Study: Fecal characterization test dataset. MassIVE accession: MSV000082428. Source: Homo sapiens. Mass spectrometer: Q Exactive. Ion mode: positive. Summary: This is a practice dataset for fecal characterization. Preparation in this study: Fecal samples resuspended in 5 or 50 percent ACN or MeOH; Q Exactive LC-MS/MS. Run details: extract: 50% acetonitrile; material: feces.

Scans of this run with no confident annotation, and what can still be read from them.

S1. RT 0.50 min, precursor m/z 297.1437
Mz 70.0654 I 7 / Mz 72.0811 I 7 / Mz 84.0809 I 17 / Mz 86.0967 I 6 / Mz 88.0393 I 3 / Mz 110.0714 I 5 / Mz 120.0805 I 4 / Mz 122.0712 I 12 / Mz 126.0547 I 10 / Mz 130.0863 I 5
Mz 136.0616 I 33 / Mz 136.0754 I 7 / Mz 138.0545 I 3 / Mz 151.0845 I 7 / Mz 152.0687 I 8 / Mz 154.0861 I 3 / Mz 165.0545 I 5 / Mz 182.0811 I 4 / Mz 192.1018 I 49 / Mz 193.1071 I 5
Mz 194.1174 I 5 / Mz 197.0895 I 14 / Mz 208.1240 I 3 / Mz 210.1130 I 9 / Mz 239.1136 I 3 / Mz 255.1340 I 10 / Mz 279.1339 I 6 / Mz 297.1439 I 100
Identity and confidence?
Precursor loses H2O to 279.1339, C2H2O to 255.1340. Likely formula C14H20N2O5 ([M+H]+, ion C14H21N2O5+). Likely class: Carboxylic acids and derivatives. A better scan would help confirm this. (p = 0.90).
Chance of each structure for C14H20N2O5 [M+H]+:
CC(=O)NC(CCCCn1cc(O)c(=O)cc1C)C(=O)O (in silico) 7%
CC(=O)NC(CCCCn1ccc(=O)c(O)c1C)C(=O)O (in silico) 5%
CC(=O)NC(CCCCNCC(=O)c1ccco1)C(=O)O (in silico) 4%
none of these 84%

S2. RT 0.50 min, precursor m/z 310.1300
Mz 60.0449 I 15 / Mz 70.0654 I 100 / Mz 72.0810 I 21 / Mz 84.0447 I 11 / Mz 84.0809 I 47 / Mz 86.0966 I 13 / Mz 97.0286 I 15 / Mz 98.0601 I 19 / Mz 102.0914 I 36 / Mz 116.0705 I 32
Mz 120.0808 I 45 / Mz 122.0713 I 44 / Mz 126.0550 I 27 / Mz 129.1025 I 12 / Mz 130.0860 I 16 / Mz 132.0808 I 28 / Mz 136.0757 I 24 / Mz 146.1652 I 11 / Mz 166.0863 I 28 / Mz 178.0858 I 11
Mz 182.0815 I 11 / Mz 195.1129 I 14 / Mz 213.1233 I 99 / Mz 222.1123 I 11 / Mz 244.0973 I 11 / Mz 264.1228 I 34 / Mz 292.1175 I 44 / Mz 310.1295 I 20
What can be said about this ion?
Best ion formula, uncertain: C15H20NO6+. (p = 0.80)

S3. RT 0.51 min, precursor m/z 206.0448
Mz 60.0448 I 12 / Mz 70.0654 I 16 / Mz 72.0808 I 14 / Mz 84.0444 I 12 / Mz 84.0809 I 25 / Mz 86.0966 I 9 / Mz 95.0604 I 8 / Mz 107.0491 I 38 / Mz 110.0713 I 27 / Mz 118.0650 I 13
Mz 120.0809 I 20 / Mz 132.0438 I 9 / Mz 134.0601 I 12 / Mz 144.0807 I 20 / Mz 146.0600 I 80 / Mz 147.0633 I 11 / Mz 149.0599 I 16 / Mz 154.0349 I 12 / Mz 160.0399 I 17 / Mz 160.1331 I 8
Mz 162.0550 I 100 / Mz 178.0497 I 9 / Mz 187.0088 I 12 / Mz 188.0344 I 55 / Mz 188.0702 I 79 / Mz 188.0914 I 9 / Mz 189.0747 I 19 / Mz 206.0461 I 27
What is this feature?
Precursor loses H2O to 188.0344, CO2 to 162.0550, CH2O2 to 160.0399. Best ion formula, uncertain: C10H8NO4+. (p = 0.72)

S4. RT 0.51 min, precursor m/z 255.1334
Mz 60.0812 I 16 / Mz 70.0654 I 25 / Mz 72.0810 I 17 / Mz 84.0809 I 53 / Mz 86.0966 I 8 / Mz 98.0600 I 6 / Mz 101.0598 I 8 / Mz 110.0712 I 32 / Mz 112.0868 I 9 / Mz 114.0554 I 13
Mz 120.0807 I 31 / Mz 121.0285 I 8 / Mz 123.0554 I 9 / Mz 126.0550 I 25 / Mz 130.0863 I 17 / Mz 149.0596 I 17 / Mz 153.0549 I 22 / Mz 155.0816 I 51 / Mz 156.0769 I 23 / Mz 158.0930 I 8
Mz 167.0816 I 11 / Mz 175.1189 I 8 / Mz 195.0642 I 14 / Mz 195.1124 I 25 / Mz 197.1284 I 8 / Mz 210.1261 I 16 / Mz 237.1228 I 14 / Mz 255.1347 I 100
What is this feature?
Precursor loses H2O to 237.1228, C2H4O2 to 195.1124. Best ion formula, uncertain: C12H19N2O4+. May be an in-source fragment. (p = 0.69)

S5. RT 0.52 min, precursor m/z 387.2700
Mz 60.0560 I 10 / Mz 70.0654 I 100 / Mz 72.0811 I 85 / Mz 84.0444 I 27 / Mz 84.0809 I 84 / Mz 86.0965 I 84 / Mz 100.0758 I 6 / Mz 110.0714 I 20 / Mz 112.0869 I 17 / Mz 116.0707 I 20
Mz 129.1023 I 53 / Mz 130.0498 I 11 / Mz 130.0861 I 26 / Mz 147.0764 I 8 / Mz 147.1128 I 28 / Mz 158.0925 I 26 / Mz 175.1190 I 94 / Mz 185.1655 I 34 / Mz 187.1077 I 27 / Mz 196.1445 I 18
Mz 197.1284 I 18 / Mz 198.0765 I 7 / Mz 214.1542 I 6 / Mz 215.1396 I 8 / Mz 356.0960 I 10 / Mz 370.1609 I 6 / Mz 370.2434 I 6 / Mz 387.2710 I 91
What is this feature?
Main product ions: 175.1190 C6H15N4O2+, 86.0965 C5H12N+, 72.0811 C4H10N+, 70.0654 C4H8N+. [M+H]+ of C17H34N6O4; a weak lead is isoleucylvalylarginine, CCC(C)C(N)C(=O)NC(C(=O)NC(CCCN=C(N)N)C(=O)O)C(C)C or something close to it. (p = 0.52).
Chance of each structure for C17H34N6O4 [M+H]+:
isoleucylvalylarginine, CCC(C)C(N)C(=O)NC(C(=O)NC(CCCN=C(N)N)C(=O)O)C(C)C 19%
leucylvalylarginine, CC(C)CC(N)C(=O)NC(C(=O)NC(CCCNC(=N)N)C(=O)O)C(C)C 8%
valylleucylarginine, CC(C)CC(NC(=O)C(N)C(C)C)C(=O)NC(CCCN=C(N)N)C(=O)O 5%
VIR, CCC(C)C(NC(=O)C(N)C(C)C)C(=O)NC(CCCN=C(N)N)C(=O)O 5%
none of these 63%

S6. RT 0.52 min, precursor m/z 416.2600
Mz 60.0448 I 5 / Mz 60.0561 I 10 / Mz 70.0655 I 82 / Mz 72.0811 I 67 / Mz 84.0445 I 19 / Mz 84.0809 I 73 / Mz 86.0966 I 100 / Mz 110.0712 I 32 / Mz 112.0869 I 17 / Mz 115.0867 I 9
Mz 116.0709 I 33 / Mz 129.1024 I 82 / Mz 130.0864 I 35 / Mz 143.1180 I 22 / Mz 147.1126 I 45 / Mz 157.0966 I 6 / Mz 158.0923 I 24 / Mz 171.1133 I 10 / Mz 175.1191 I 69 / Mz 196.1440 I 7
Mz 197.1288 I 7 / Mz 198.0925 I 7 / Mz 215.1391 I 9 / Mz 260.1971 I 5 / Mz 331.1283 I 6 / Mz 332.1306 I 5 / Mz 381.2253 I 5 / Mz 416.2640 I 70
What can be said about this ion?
Low-mass fragments fit 129.1024 C6H13N2O+, 86.0966 C5H12N+, 84.0809 C5H10N+, 72.0811 C4H10N+, 70.0655 C4H8N+. Often a marker: 86.0966 (leucine or isoleucine immonium), 84.0809 (lysine or pipecolate immonium), 70.0655 (proline immonium); isomers are possible. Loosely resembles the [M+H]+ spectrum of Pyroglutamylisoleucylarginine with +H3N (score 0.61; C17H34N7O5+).

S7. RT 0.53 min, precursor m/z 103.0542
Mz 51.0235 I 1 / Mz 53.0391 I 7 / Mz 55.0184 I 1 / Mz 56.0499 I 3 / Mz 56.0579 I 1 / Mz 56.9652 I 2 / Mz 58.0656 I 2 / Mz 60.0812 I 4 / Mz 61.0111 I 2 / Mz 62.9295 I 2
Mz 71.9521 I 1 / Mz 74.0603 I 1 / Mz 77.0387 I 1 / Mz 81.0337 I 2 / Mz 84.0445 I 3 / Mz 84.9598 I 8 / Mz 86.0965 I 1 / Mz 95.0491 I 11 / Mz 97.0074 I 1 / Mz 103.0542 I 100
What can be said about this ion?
The ion is C8H7+. A better scan would help confirm this.

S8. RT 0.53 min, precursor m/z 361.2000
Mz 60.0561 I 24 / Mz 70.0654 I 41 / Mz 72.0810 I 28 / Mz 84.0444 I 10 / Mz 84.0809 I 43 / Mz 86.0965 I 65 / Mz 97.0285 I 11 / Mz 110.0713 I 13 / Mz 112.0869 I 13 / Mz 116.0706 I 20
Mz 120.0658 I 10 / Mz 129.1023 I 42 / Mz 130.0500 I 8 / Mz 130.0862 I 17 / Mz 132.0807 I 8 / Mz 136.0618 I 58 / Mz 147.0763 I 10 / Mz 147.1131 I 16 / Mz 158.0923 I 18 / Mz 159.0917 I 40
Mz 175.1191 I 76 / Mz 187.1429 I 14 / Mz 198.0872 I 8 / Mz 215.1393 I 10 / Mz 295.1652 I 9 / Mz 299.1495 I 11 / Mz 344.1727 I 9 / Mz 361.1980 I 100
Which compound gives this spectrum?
Low-mass fragments fit 136.0618 C5H6N5+, 129.1023 C6H13N2O+, 86.0965 C5H12N+, 84.0809 C5H10N+, 70.0654 C4H8N+. Often a marker: 136.0618 (protonated adenine), 86.0965 (leucine or isoleucine immonium), 84.0809 (lysine or pipecolate immonium); isomers are possible.

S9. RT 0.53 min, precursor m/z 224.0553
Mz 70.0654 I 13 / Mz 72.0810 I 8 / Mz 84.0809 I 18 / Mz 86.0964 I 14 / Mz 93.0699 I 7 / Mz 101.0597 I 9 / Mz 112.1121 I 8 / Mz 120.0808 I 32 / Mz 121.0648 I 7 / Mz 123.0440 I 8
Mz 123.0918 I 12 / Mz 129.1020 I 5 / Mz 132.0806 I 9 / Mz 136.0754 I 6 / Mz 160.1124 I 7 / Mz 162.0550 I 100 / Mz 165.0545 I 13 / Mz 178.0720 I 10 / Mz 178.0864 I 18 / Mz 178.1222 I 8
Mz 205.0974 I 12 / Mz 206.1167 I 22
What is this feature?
Likely formula C10H9NO5 ([M+H]+, ion C10H10NO5+). A better scan would help confirm this. (p = 0.87).
Chance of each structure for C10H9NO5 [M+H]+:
2,3-dihydro-3,5-dihydroxy-2-oxo-3-indoleacetic acid, O=C(O)CC1(O)C(=O)Nc2ccc(O)cc21 36%
CC1(OC(=O)O)CC2=CC(=O)C(=O)C=C2N1 4%
4,6-dihydroxy-2-oxo-1,3-dihydroquinoline-4-carboxylic acid, O=C1CC(O)(C(=O)O)c2cc(O)ccc2N1 3%
none of these 57%

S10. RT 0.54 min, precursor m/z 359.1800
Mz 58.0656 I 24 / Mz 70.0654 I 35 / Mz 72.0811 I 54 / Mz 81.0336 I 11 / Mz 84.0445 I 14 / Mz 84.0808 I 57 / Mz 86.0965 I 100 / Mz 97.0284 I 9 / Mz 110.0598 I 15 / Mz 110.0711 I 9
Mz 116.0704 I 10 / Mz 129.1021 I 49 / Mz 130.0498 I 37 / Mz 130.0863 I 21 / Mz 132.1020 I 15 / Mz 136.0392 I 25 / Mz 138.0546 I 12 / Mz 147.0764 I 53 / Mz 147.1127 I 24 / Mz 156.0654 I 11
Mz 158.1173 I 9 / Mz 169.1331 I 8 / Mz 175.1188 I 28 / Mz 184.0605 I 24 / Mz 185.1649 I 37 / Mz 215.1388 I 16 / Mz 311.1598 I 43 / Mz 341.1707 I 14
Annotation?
Precursor loses H2O to 341.1707. Best ion formula, uncertain: C16H27N2O7+. A better scan would help confirm this. (p = 0.75)

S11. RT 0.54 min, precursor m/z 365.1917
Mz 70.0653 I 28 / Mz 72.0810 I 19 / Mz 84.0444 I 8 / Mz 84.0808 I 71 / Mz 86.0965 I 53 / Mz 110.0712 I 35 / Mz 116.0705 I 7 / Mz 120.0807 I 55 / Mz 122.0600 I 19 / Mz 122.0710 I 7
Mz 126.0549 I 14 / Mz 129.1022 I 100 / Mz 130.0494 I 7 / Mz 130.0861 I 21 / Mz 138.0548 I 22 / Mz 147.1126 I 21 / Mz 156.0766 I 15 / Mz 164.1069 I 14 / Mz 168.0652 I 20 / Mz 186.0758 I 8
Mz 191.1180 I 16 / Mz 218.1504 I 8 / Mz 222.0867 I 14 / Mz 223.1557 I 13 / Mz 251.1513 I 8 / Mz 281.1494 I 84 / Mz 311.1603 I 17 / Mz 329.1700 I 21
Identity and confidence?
Precursor loses 2 H2O to 329.1700, 3 H2O to 311.1603. Best ion formula, uncertain: C15H29N2O8+. A better scan would help confirm this. (p = 0.70)

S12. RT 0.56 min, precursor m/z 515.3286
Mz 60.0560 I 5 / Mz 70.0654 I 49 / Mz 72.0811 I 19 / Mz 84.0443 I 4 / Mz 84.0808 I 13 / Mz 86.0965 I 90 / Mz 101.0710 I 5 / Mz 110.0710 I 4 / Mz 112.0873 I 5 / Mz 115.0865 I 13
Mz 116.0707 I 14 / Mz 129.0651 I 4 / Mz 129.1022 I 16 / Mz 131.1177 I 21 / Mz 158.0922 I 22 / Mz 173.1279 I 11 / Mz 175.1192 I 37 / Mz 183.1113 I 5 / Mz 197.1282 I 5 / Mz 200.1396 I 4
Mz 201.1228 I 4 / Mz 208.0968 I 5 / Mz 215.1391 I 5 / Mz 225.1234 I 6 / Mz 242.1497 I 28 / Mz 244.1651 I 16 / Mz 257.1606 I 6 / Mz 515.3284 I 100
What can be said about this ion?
Best ion formula, uncertain: C22H43N8O6+. (p = 0.71)

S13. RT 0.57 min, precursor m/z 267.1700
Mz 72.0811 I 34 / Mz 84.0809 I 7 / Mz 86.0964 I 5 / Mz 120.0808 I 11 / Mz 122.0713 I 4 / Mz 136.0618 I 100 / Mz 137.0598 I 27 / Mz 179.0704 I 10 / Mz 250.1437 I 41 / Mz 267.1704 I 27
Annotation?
Precursor loses NH3 to 250.1437. Best ion formula, uncertain: C14H23N2O3+. (p = 0.79)

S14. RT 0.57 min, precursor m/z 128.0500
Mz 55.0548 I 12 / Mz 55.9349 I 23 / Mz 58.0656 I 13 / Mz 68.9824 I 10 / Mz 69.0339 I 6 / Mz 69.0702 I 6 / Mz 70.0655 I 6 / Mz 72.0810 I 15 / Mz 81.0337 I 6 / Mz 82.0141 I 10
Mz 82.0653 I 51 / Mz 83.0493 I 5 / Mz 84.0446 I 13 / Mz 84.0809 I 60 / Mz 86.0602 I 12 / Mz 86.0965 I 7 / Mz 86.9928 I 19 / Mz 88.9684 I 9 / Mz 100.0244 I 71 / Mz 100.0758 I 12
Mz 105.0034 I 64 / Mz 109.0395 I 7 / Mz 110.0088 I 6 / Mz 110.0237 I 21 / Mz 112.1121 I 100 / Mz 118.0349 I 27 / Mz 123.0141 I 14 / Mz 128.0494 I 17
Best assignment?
Not annotated.

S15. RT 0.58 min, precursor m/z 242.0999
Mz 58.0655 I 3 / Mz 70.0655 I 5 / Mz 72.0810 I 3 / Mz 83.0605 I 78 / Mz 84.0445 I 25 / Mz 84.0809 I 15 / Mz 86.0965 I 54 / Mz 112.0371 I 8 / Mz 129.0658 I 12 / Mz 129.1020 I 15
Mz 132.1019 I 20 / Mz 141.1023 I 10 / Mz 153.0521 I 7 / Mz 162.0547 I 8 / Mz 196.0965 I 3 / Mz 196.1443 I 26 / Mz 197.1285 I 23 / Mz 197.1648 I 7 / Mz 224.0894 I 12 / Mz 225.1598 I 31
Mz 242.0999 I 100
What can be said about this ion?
Precursor loses H2O to 224.0894. The ion is C9H17NNaO5+.

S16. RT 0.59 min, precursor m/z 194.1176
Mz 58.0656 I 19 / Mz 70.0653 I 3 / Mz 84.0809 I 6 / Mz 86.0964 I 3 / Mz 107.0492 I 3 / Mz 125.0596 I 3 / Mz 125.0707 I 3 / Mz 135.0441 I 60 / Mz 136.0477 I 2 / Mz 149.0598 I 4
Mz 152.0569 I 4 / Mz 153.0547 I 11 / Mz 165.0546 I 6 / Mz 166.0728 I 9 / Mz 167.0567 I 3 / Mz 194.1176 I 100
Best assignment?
Precursor loses C3H9N to 135.0441. Likely formula C11H15NO2 ([M+H]+, ion C11H16NO2+). (p = 0.90)

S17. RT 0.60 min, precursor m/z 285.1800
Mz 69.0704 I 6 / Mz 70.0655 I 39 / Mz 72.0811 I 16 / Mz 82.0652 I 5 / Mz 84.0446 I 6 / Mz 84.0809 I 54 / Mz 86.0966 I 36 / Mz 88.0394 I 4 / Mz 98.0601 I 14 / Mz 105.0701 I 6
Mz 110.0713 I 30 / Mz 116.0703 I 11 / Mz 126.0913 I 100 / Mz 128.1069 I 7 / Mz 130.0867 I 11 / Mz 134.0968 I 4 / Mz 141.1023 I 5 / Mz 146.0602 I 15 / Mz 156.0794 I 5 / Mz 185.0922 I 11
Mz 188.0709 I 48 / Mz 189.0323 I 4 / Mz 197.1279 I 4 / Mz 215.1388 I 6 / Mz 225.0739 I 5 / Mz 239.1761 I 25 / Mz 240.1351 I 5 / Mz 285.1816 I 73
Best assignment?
Precursor loses CH2O2 to 239.1761. Likely formula C14H24N2O4 ([M+H]+, ion C14H25N2O4+). (p = 0.81).
Chance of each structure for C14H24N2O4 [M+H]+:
CCC(C)C(NC(=O)C1CCCN(C(C)=O)C1)C(=O)O 14%
none of these 86%

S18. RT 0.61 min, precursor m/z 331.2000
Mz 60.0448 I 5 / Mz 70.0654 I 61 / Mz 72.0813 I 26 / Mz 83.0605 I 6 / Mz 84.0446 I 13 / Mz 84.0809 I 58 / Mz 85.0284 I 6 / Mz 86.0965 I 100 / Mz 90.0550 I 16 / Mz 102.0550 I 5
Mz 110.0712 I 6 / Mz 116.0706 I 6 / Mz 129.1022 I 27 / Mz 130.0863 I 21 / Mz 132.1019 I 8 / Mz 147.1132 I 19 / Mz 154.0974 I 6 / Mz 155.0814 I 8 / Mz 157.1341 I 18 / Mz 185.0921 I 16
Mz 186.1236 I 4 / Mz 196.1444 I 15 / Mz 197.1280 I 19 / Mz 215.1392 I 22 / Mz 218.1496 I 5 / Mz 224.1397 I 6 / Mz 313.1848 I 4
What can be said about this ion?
Low-mass fragments fit 129.1022 C6H13N2O+, 86.0965 C5H12N+, 84.0809 C5H10N+, 72.0813 C4H10N+, 70.0654 C4H8N+. Often a marker: 86.0965 (leucine or isoleucine immonium), 84.0809 (lysine or pipecolate immonium), 70.0654 (proline immonium); isomers are possible. Formula candidates: C19H27N2O3+ (score 0.15, explains 90%).

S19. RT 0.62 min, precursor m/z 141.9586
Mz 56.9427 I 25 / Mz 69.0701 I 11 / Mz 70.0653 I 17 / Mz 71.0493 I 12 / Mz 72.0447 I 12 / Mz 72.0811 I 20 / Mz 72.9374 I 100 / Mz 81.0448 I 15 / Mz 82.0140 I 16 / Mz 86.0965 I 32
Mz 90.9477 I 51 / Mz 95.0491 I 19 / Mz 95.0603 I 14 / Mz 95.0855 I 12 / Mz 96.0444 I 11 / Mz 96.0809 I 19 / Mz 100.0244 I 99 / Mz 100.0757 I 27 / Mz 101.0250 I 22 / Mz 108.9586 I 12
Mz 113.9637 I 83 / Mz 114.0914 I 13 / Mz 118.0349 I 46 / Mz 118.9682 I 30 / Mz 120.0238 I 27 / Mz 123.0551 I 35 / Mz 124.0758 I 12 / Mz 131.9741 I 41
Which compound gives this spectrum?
Likely inorganic or metal-containing ion. (p = 0.80)
